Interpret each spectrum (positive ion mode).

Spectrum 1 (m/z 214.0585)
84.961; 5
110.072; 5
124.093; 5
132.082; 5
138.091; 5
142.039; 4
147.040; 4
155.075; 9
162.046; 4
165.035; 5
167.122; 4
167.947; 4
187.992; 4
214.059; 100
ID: Best ion formula, uncertain: C6H13KN3O3+. This ion alone may not settle the call. Observed at 0.3 min.

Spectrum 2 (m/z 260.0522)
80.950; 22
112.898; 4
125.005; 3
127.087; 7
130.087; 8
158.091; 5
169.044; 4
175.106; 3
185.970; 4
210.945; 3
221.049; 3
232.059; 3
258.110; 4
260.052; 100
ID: Losses from the precursor: CO to 232.059. Observed at 0.3 min.

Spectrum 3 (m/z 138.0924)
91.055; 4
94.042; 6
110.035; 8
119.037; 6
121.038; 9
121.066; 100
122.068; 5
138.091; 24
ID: Losses from the precursor: NH3 to 121.066. Fragments with one fitting formula: 121.066 C8H9O+. Observed at 0.4 min.

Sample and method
Organism or sample type: Mus musculus
Acquired on: maXis
Preparation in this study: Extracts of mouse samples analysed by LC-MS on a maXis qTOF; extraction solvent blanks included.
Sample metadata: model: STAM; genotype: wild type
Study: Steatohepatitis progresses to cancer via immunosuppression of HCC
